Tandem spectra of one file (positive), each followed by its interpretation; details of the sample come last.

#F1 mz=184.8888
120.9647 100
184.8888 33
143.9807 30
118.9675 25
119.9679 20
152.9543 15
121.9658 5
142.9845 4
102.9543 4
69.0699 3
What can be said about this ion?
Reads as inorganic or metal-containing ion. It comes off at 8.7 min.

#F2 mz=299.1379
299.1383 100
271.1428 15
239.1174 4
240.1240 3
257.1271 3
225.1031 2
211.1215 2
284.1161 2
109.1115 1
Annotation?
Best ion formula, uncertain: C17H19N2O3+. A better scan would help confirm this. It comes off at 8.7 min.

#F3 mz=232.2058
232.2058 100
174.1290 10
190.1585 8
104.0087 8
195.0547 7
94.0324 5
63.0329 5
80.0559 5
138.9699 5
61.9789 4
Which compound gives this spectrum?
The ion is C16H26N+. A better scan would help confirm this. It comes off at 8.8 min.

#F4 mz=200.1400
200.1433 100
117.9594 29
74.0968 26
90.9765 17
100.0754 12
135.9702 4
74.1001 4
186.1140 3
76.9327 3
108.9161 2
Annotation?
Small ions: 100.0754 C5H10NO+, 74.0968 C4H12N+. It comes off at 8.8 min.

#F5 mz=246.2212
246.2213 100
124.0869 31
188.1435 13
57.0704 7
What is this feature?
The ion is C17H28N+. A better scan would help confirm this. It comes off at 8.8 min.

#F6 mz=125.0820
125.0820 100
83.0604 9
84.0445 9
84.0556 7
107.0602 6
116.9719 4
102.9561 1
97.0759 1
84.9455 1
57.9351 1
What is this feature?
Best ion formula, uncertain: C5H9N4+. It comes off at 8.8 min.

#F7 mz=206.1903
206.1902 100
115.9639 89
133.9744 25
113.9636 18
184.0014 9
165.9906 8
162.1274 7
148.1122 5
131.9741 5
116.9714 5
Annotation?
Small ions: 162.1274 C11H16N+, 148.1122 C10H14N+. It comes off at 8.8 min.

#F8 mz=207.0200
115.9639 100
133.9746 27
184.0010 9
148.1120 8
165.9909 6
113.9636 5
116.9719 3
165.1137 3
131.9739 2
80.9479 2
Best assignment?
Reads as inorganic or metal-containing ion. A better scan would help confirm this. It comes off at 8.8 min.

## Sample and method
Species: Rattus
Instrument: Q Exactive
Preparation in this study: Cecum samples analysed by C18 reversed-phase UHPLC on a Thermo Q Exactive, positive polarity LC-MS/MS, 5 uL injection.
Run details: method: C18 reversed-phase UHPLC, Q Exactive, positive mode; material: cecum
Study: SEED - Rat Cecum
